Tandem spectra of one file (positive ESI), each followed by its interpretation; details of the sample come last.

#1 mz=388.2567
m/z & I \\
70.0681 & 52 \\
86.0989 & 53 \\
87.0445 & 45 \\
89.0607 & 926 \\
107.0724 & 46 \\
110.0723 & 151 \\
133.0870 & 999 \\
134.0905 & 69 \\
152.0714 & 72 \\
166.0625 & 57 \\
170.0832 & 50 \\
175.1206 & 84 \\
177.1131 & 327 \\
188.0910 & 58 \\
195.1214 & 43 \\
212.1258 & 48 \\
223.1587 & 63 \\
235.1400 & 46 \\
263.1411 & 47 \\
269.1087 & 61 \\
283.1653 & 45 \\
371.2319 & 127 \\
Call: [M+NH4]+ of C16H34O9, probably Octaethylene glycol, OCCOCCOCCOCCOCCOCCOCCOCCO. Class: Organooxygen compounds. Retention time: 170 s.
Peak assignments: 371.2319 C16H35O9+; 195.1214 C8H19O5+ (piece *OCCOCCOCCOCCO); 188.0910 C8H14NO4+; 177.1131 C8H17O4+ (piece *CCOCCOCCOCCO); 170.0832 C8H12NO3+; 152.0714 C8H10NO2+; 133.0870 C6H13O3+ (piece *CCOCCOCCO); 107.0724 C4H11O3+ (piece *OCCOCCO); 89.0607 C4H9O2+ (piece *CCOCCO); 87.0445 C4H7O2+
Structure candidates for C16H34O9 [M+NH4]+, most likely first: Octaethylene glycol, OCCOCCOCCOCCOCCOCCOCCOCCO: 0.88; none of these: 0.12

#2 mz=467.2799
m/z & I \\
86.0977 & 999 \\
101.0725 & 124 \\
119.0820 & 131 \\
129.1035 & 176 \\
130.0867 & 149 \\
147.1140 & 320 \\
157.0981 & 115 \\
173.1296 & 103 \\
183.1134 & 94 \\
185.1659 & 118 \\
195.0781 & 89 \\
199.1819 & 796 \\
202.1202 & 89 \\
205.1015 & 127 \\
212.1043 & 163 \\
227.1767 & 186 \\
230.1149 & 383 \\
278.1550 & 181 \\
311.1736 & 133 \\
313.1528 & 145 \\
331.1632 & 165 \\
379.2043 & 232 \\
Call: By mass alone: 101.0725 C4H9N2O+, 86.0977 C5H12N+. No formula scored well. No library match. Retention time: 177 s.

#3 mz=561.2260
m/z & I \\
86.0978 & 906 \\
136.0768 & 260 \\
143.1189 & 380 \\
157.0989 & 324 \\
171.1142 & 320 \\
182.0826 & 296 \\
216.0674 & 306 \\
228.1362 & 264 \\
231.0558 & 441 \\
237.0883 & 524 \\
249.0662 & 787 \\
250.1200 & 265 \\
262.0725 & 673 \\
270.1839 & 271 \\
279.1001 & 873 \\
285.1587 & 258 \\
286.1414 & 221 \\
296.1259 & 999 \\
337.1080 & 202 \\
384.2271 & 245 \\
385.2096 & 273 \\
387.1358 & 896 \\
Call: By mass alone: 86.0978 C5H12N+. No formula scored well. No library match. Retention time: 180 s.

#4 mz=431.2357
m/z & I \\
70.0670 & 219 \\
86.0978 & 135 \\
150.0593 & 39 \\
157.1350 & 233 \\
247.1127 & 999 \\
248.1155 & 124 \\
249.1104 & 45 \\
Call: Tentatively CSCCC(NC(=O)C1CCCN1C(=O)C(CC(C)C)NC(=O)C(C)N)C(=O)O or a related isomer (C19H34N4O5S, [M+H]+). Class: Polypeptides. Retention time: 181 s.
Peak assignments: 249.1104 C14H17O4+; 247.1127 C10H19N2O3S+; 157.1350 C8H17N2O+; 86.0978 C5H12N+; 70.0670 C4H8N+
Structure candidates for C19H34N4O5S [M+H]+, most likely first: CCC(C)C(NC(=O)C(C)N)C(=O)N1CCCC1C(=O)NC(CCSC)C(=O)O: 0.26; CSCCC(NC(=O)C1CCCN1C(=O)C(CC(C)C)NC(=O)C(C)N)C(=O)O: 0.16; none of these: 0.58

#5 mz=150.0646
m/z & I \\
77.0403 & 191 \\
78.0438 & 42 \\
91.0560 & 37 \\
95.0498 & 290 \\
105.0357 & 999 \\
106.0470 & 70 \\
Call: C7H8N3O+; most likely C7H7N3O as [M+H]+. No structure assigned. Much of the strong signal is not assigned to this ion. Retention time: 184 s.

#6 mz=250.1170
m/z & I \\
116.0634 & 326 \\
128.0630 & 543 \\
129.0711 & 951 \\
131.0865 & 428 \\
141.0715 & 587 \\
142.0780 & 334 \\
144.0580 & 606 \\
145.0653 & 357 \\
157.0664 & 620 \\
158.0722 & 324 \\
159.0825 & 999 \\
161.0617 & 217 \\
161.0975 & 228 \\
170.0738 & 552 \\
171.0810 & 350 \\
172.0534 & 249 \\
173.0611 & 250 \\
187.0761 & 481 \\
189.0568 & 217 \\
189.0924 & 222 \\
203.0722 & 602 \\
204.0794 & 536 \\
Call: Ion formula C14H17O4+; adduct and structure open. The selected precursor is its M+1 isotope peak. Retention time: 196 s.

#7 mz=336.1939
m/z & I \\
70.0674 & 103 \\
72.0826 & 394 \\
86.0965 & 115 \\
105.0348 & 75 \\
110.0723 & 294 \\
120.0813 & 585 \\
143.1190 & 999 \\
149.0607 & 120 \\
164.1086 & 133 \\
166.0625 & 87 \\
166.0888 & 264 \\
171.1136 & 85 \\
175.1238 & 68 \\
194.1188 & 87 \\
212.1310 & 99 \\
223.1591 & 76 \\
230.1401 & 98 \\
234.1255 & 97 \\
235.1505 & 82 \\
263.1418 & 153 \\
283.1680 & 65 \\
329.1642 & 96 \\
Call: C17H26N3O4+; most likely C17H25N3O4 as [M+H]+. No structure assigned. Retention time: 173 s.
Peak assignments: 283.1680 C14H23N2O4+; 263.1418 C14H19N2O3+; 234.1255 C12H16N3O2+; 230.1401 C11H20NO4+; 194.1188 C11H16NO2+; 175.1238 C11H15N2+; 171.1136 C8H15N2O2+; 166.0888 C9H12NO2+; 166.0625 C7H8N3O2+; 164.1086 C10H14NO+; 149.0607 C9H9O2+; 143.1190 C7H15N2O+; 120.0813 C8H10N+; 110.0723 C5H8N3+; 105.0348 C7H5O+; 86.0965 C5H12N+; 72.0826 C4H10N+
Structure candidates for C17H25N3O4 [M+H]+, most likely first: Gly-Leu-Phe, CC(C)CC(NC(=O)CN)C(=O)NC(Cc1ccccc1)C(=O)O: 0.21; Val-Ala-Phe, CC(NC(=O)C(N)C(C)C)C(=O)NC(Cc1ccccc1)C(=O)O: 0.11; Ala-Val-Phe, CC(N)C(=O)NC(C(=O)NC(Cc1ccccc1)C(=O)O)C(C)C: 0.06; Leu-Gly-Phe, CC(C)CC(N)C(=O)NCC(=O)NC(Cc1ccccc1)C(=O)O: 0.04; none of these: 0.58

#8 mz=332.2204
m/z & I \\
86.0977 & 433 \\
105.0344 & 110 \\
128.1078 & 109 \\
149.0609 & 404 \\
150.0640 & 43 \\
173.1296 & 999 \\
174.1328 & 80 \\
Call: Tentatively Ser-Ile-Leu, CCC(C)C(NC(=O)C(N)CO)C(=O)NC(CC(C)C)C(=O)O or a related isomer (C15H29N3O5, [M+H]+). Class: Carboxylic acids and derivatives. Retention time: 185 s.
Peak assignments: 173.1296 C8H17N2O2+; 149.0609 C9H9O2+; 128.1078 C7H14NO+; 105.0344 C7H5O+; 86.0977 C5H12N+
Structure candidates for C15H29N3O5 [M+H]+, most likely first: Ser-Ile-Ile, CCC(C)C(NC(=O)C(NC(=O)C(N)CO)C(C)CC)C(=O)O: 0.16; Ser-Ile-Leu, CCC(C)C(NC(=O)C(N)CO)C(=O)NC(CC(C)C)C(=O)O: 0.10; Ser-Leu-Leu, CC(C)CC(NC(=O)C(CC(C)C)NC(=O)C(N)CO)C(=O)O: 0.04; Ser-Leu-Ile, CCC(C)C(NC(=O)C(CC(C)C)NC(=O)C(N)CO)C(=O)O: 0.04; none of these: 0.66

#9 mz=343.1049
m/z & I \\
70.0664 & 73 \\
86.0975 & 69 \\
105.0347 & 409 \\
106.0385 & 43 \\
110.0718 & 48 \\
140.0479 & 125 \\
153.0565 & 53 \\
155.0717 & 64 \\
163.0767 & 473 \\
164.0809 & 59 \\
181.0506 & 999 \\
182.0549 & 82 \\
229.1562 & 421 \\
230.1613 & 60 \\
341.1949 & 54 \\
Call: Tentatively COc1cc(C(=O)OCC2OC(O)C(O)C(O)C2O)cc(OC)c1O or a related isomer (C15H20O10, [M+H-H2O]+). Retention time: 189 s.
Peak assignments: 181.0506 C9H9O4+; 163.0767 C10H11O2+; 155.0717 C8H11O3+; 153.0565 C8H9O3+; 105.0347 C7H5O+
Structure candidates for C15H20O10 [M+H-H2O]+, most likely first: COc1cc(C(=O)OCC2OC(O)C(O)C(O)C2O)cc(OC)c1O: 0.30; Benzoic acid + 1O, 2MeO, O-Hex, COc1cc(C(=O)OC2OC(CO)C(O)C(O)C2O)cc(OC)c1O: 0.08; COc1cc(C(=O)OC2C(O)OC(CO)C(O)C2O)cc(OC)c1O: 0.05; COc1cc(C(=O)OC2C(O)C(O)OC(CO)C2O)cc(OC)c1O (in silico): 0.04; none of these: 0.53

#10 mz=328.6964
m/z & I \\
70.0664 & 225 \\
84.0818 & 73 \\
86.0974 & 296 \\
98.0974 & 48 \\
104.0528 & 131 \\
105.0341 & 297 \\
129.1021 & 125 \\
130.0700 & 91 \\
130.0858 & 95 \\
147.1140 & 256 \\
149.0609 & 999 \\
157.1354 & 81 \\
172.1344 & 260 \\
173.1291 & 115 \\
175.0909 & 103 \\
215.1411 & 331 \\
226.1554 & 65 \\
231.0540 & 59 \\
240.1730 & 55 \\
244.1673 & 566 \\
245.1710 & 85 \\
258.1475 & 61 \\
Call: By mass alone: 86.0974 C5H12N+, 84.0818 C5H10N+, 70.0664 C4H8N+. No formula scored well. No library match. Retention time: 178 s.

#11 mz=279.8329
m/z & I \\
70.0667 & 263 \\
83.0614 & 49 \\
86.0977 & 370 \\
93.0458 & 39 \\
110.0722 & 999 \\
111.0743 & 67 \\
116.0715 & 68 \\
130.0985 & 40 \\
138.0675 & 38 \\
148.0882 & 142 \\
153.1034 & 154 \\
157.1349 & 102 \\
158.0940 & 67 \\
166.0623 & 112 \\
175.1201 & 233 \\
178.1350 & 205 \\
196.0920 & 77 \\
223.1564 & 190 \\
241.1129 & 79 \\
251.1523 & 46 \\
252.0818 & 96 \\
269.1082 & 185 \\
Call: By mass alone: 70.0667 C4H8N+. No formula scored well. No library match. Retention time: 172 s.

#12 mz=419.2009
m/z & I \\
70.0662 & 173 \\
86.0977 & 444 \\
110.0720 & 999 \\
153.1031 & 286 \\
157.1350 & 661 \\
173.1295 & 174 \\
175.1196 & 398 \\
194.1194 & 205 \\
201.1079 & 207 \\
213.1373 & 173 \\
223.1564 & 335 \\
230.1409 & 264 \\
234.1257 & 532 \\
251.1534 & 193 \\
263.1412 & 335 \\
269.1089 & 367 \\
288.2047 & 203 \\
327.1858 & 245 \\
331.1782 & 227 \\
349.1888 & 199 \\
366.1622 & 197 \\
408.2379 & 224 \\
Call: By mass alone: 86.0977 C5H12N+, 70.0662 C4H8N+. Ranked ion formulas (unconfirmed): C22H31N2O4S+ (96% of fragment height). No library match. Retention time: 171 s.

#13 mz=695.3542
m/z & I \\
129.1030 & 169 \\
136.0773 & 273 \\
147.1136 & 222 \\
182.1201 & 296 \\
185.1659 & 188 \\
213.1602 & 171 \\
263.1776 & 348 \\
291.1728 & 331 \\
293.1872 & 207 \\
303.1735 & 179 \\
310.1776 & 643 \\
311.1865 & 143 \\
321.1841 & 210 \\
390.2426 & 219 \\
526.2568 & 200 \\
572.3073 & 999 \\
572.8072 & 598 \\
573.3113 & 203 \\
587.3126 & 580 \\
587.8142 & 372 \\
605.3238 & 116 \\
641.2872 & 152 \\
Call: No formula scored well. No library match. Retention time: 191 s.

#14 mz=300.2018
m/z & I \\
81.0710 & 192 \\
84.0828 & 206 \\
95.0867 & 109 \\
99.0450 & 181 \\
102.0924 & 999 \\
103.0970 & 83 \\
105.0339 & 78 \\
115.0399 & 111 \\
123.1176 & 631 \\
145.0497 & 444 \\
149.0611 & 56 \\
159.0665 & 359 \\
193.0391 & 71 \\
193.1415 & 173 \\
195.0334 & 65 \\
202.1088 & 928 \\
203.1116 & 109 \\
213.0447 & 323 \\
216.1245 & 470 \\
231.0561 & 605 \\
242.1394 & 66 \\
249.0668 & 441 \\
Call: Reads as magnesium adduct ion (MgC12H31NO4Na+). Retention time: 179 s.

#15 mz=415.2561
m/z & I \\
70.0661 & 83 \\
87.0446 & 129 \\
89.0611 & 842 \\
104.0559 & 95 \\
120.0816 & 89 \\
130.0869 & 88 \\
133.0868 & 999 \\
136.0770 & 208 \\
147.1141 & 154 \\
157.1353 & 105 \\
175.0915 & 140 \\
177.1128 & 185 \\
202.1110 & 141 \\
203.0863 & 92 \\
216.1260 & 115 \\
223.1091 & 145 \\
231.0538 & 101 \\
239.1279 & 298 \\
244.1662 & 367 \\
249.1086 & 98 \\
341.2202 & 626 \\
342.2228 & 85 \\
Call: [M+H]+ of C18H38O10, probably Nonaethylene glycol, OCCOCCOCCOCCOCCOCCOCCOCCOCCO. Class: Organooxygen compounds. Retention time: 179 s.
Peak assignments: 341.2202 C15H33O8+ (piece *COCCOCCOCCOCCOCCOCCOCCO); 177.1128 C8H17O4+ (piece *CCOCCOCCOCCO); 133.0868 C6H13O3+ (piece *CCOCCOCCO); 89.0611 C4H9O2+ (piece *CCOCCO); 87.0446 C4H7O2+
Structure candidates for C18H38O10 [M+H]+, most likely first: Nonaethylene glycol, OCCOCCOCCOCCOCCOCCOCCOCCOCCO: 0.83; none of these: 0.17

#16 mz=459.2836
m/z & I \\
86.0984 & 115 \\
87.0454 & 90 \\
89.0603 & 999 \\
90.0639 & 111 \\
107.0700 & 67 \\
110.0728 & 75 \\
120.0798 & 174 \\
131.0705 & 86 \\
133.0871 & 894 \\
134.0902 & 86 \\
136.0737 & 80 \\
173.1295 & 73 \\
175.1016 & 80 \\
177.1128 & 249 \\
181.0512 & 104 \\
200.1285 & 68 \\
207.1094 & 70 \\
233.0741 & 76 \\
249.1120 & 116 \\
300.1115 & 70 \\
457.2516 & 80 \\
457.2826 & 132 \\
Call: By mass alone: 107.0700 C4H11O3+, 89.0603 C4H9O2+, 87.0454 C4H7O2+, 86.0984 C5H12N+. No formula scored well. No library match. Retention time: 187 s.

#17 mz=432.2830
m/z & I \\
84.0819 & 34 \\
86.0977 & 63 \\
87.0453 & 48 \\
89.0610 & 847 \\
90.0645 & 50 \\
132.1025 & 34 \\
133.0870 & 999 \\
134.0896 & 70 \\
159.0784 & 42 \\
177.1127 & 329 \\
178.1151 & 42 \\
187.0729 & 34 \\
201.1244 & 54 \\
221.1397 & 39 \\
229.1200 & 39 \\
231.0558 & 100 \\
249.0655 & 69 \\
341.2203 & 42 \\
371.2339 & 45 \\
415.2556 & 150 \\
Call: [M+NH4]+ of C18H38O10, probably Nonaethylene glycol, OCCOCCOCCOCCOCCOCCOCCOCCOCCO. Class: Organooxygen compounds. Retention time: 178 s.
Peak assignments: 415.2556 C18H39O10+; 341.2203 C15H33O8+ (piece *COCCOCCOCCOCCOCCOCCOCCO); 177.1127 C8H17O4+ (piece *CCOCCOCCOCCO); 133.0870 C6H13O3+ (piece *CCOCCOCCO); 89.0610 C4H9O2+ (piece *CCOCCO); 87.0453 C4H7O2+
Structure candidates for C18H38O10 [M+NH4]+, most likely first: Nonaethylene glycol, OCCOCCOCCOCCOCCOCCOCCOCCOCCO: 0.84; none of these: 0.16

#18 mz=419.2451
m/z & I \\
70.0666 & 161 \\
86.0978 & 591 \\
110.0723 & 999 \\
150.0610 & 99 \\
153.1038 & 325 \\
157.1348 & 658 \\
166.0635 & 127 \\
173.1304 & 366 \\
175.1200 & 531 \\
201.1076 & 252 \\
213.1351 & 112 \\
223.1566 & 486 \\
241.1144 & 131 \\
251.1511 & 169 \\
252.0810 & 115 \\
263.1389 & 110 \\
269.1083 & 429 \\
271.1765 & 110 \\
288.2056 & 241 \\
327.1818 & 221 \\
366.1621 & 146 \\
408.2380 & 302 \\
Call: By mass alone: 86.0978 C5H12N+, 70.0666 C4H8N+. No formula scored well. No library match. Retention time: 172 s.

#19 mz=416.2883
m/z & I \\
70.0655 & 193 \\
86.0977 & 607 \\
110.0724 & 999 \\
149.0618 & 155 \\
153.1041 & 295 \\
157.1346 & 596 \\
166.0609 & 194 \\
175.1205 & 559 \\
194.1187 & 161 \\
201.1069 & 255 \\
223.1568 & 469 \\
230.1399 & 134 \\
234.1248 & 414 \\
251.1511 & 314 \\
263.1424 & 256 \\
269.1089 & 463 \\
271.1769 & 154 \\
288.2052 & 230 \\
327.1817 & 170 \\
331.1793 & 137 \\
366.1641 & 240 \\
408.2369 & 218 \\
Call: Tentative composition C18H42NO9+. A better scan would help confirm this. Much of the strong signal is not assigned to this ion. Retention time: 171 s.

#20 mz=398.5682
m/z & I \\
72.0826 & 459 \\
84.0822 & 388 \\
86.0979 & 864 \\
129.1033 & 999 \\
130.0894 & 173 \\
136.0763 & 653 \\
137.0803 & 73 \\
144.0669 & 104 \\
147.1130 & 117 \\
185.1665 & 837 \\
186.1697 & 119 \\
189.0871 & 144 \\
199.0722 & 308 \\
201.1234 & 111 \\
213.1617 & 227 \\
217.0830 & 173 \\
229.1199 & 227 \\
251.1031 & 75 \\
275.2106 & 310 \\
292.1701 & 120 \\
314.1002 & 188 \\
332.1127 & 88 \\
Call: By mass alone: 86.0979 C5H12N+, 84.0822 C5H10N+, 72.0826 C4H10N+. No formula scored well. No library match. Retention time: 182 s.

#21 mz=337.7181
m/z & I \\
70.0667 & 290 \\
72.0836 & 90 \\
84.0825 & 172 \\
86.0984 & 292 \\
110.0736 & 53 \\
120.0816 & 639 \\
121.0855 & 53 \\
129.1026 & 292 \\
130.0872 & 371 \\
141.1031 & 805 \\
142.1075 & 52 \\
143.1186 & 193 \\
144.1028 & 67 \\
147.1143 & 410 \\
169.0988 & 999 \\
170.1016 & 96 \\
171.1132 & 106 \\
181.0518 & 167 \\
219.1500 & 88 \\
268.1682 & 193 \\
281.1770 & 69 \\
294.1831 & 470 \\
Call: By mass alone: 86.0984 C5H12N+, 84.0825 C5H10N+, 70.0667 C4H8N+. No formula scored well. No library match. Retention time: 188 s.

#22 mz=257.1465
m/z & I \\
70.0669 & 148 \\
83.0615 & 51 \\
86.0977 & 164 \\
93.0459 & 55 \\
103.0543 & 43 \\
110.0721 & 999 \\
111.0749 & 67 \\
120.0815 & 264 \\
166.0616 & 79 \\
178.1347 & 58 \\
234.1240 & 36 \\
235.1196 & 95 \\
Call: By mass alone: 86.0977 C5H12N+, 83.0615 C4H7N2+, 70.0669 C4H8N+. No formula scored well. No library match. Retention time: 170 s.

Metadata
Source: Homo sapiens
MS platform: maXis
Preparation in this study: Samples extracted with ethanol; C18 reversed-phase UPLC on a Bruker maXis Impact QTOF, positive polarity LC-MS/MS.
Clinical group: healthy late preterm infant
Material: oral cavity swab
Method: C18 RP-UPLC maXis Impact positive mode
